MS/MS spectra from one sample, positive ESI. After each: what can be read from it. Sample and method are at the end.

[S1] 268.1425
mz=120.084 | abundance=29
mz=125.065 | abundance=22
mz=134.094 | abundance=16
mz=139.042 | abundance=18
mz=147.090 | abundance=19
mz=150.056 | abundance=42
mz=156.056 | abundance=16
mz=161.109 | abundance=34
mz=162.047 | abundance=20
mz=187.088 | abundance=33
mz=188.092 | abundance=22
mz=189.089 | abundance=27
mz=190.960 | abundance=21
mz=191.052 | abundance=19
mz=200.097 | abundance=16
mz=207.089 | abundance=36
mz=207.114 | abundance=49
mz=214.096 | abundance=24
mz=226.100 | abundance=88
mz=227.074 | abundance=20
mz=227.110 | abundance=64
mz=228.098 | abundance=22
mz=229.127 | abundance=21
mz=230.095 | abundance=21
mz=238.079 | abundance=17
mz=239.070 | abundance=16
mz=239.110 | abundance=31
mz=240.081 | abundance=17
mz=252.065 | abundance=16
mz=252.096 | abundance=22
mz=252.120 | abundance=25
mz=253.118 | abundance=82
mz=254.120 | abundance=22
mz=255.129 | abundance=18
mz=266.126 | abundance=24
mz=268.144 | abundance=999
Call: Ion formula C16H18N3O+; adduct and structure open. A better scan would help confirm this. It comes off at 2.6 min.

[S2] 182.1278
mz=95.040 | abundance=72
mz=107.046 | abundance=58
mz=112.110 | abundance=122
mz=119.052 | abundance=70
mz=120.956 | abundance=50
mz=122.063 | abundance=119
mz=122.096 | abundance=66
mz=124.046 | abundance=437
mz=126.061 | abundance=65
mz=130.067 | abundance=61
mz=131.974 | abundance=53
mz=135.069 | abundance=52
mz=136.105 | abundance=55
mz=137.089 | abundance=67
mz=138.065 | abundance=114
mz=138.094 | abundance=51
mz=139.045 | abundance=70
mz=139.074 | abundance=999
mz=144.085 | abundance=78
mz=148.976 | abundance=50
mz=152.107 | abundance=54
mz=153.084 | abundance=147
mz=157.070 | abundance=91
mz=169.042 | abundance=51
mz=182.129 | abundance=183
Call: Ion C9H16N3O+, likely [M+H]+ of C9H15N3O; structure open. A better scan would help confirm this. (p = 0.92). It comes off at 2.7 min.

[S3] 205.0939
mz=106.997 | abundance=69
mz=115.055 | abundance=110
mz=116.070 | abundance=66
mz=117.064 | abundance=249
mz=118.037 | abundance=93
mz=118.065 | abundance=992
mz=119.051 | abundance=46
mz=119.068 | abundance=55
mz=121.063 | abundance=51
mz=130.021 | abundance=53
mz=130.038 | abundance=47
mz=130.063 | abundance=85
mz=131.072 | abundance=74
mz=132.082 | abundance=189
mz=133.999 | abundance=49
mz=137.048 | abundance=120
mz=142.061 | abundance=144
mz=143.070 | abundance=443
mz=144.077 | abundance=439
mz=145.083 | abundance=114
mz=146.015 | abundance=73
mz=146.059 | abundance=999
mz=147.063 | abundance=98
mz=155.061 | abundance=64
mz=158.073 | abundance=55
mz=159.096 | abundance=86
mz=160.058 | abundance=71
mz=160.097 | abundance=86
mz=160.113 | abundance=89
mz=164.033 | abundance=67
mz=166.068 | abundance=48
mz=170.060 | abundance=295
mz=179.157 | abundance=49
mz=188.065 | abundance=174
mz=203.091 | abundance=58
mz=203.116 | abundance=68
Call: Low-mass fragments fit 160.113 C11H14N+, 116.070 C5H10NO2+. It comes off at 0.6 min.

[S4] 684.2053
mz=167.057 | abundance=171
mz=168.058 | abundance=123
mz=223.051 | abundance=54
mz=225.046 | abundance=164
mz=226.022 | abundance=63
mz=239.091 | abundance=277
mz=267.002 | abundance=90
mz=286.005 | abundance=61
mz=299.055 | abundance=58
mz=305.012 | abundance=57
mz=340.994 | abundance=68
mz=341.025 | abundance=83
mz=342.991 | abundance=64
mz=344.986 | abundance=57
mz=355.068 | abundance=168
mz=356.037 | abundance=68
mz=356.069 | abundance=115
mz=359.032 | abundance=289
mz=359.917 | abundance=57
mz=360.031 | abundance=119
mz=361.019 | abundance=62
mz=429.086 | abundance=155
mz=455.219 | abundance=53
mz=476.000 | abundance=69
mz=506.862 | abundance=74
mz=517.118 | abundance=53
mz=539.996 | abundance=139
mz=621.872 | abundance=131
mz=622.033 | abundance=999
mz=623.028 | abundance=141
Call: Likely siloxane background ion. A better scan would help confirm this. (p = 0.93). It comes off at 0.2 min.

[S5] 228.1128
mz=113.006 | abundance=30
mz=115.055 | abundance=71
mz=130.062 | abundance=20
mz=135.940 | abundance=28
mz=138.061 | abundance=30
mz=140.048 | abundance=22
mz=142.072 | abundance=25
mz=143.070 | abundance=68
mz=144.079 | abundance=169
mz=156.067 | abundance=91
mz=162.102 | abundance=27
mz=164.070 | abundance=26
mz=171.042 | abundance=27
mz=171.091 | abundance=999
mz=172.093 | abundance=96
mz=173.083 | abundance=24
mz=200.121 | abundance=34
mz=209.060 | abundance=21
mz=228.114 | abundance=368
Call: Fragment formulas: 171.091 C11H11N2+, 144.079 C10H10N+, 115.055 C9H7+. Tentative composition C13H14N3O+. (p = 0.70). It comes off at 2.6 min.

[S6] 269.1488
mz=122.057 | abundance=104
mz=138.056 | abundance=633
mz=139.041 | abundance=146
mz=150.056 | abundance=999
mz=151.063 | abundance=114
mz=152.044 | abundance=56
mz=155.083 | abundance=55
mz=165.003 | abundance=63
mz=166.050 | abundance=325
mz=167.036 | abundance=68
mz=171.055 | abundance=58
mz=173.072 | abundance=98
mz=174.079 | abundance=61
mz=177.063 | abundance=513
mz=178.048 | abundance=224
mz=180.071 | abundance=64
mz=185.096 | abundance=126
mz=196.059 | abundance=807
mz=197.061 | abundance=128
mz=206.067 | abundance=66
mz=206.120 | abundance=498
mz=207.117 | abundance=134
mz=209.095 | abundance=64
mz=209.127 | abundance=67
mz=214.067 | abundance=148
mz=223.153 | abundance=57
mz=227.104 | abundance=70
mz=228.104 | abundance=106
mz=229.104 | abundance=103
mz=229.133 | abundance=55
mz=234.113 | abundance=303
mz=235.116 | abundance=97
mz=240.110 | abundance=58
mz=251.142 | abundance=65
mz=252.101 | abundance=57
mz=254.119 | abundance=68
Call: Fragment formulas: 196.059 C9H10NO4+, 150.056 C8H8NO2+. Tentative composition C13H21N2O4+. (p = 0.54). It comes off at 2.5 min.

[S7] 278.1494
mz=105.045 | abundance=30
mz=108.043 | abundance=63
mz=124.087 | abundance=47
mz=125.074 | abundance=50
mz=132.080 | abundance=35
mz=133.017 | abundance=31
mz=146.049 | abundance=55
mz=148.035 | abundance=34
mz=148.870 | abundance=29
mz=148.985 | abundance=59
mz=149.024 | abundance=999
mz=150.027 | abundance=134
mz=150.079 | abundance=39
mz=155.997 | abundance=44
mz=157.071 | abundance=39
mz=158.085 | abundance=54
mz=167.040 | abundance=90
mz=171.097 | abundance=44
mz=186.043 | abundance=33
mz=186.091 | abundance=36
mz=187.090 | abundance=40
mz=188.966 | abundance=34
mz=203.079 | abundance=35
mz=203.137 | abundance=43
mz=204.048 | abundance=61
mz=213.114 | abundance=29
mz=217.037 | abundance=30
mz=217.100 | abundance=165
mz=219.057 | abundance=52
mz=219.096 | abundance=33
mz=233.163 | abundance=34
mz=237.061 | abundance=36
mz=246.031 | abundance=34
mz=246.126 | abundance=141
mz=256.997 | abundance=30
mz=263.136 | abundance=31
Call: Candidate ion formulas, none certain: C12H25NO4P+ (44% of fragment height); C14H20N3O3+ (33% of fragment height). It comes off at 2.4 min.

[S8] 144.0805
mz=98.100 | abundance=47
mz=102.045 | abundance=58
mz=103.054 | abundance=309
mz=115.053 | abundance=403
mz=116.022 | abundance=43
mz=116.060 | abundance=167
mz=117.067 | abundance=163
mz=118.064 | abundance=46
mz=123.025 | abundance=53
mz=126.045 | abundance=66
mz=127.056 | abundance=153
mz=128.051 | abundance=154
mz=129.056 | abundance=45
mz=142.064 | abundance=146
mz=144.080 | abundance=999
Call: Ion formula C10H10N+; adduct and structure open. It comes off at 1.5 min.

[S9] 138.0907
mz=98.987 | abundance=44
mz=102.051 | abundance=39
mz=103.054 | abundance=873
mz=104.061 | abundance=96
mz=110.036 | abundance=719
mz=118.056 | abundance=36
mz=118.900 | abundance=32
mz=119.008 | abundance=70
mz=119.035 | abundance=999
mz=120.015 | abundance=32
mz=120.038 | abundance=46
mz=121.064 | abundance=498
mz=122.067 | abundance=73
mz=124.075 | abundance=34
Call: Ion formula C8H12NO+; adduct and structure open. It comes off at 0.4 min.

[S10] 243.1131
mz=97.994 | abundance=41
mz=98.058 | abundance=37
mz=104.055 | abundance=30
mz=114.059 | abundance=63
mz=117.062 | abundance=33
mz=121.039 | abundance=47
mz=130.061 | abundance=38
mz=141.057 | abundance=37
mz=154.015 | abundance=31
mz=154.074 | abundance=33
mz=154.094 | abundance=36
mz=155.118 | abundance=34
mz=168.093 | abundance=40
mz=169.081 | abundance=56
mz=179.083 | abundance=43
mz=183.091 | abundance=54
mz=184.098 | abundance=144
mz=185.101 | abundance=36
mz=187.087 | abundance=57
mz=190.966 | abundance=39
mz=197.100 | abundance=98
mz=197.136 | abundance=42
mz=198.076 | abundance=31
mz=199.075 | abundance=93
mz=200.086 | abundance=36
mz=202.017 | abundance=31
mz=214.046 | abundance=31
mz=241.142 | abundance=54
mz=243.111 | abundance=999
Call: Tentative composition C14H15N2O2+. A better scan would help confirm this. It comes off at 1.1 min.

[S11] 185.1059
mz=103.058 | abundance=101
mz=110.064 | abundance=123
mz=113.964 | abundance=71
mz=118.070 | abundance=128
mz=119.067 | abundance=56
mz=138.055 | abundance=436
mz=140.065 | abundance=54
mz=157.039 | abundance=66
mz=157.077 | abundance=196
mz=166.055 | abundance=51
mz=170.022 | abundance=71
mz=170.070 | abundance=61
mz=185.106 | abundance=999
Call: Ion formula C12H13N2+; adduct and structure open. A better scan would help confirm this. It comes off at 1.6 min.

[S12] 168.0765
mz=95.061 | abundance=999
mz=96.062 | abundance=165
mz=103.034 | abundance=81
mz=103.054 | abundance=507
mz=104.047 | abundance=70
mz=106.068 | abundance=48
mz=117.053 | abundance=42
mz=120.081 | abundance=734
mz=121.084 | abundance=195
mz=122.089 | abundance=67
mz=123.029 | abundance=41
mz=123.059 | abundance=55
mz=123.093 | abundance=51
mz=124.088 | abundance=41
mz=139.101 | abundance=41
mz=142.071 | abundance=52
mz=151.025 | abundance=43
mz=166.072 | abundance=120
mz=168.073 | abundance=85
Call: Spinacine, O=C(O)C1Cc2[nH]cnc2CN1; C7H9N3O2, [M+H]+. No standard was run. Some main peaks are unassigned, so the spectrum may be mixed. It comes off at 0.3 min.

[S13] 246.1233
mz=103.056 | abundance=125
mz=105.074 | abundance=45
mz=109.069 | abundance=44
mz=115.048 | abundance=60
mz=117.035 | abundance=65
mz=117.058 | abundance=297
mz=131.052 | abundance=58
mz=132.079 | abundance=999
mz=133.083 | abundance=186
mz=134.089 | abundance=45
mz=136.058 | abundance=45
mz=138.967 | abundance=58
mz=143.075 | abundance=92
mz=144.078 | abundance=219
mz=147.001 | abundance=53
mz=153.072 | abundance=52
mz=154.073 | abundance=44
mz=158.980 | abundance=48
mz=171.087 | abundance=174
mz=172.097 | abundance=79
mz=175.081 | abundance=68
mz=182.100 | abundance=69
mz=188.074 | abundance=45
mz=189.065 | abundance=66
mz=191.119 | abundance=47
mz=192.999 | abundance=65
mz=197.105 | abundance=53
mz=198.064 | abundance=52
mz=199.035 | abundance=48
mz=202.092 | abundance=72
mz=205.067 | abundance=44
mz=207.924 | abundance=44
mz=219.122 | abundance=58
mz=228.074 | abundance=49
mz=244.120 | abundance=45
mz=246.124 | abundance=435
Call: Tentative composition C13H16N3O2+. (p = 0.54). It comes off at 2.8 min.

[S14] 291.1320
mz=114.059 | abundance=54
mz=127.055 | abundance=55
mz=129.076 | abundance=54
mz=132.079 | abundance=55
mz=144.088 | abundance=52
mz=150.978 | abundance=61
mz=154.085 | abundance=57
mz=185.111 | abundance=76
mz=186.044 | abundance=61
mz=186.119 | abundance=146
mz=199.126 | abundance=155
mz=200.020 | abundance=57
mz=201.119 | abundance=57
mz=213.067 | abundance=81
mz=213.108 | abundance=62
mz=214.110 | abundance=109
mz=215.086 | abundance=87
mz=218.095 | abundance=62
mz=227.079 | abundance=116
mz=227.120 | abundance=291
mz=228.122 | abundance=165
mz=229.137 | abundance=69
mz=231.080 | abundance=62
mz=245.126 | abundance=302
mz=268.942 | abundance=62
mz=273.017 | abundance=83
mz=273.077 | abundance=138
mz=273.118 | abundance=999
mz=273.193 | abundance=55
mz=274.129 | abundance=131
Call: Ion formula C15H19N2O4+; adduct and structure open. A better scan would help confirm this. It comes off at 1.7 min.

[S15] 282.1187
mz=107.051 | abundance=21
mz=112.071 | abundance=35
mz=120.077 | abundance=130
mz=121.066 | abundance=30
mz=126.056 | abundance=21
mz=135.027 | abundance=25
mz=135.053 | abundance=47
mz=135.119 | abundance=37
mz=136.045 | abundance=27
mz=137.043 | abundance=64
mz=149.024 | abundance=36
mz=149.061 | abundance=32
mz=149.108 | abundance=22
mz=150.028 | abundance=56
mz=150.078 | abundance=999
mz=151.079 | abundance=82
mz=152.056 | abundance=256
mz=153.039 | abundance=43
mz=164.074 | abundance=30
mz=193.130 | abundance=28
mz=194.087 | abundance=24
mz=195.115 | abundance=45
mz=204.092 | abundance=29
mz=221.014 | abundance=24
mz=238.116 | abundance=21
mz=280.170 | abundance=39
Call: Peaks explained: 152.056 C5H6N5O+, 150.078 C6H8N5+, 120.077 C3H10N3O2+. Tentative composition C11H16N5O4+. (p = 0.66). It comes off at 0.6 min.

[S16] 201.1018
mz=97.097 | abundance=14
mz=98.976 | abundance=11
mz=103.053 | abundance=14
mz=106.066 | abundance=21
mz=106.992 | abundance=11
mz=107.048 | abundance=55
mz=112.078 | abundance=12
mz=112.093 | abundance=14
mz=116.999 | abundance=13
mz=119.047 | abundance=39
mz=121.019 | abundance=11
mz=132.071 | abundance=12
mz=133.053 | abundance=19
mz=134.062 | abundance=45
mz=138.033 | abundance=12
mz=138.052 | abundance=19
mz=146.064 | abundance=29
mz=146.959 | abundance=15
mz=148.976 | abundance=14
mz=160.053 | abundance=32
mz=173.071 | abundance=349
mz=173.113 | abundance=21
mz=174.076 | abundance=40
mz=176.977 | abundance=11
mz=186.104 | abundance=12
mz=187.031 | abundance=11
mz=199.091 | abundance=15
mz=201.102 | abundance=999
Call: Candidate ion formulas, none certain: C12H13N2O+ (39% of fragment height). Top candidate: [M+H]+ of C12H12N2O. Losses from the precursor: C2H4 to 173.071. It comes off at 1.3 min.

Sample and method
Source given for the study: animalia
Mass spectrometer: maXis
Preparation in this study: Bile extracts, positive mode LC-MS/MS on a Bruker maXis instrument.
Material: bile
Method: positive mode LC-MS/MS, maXis
Project: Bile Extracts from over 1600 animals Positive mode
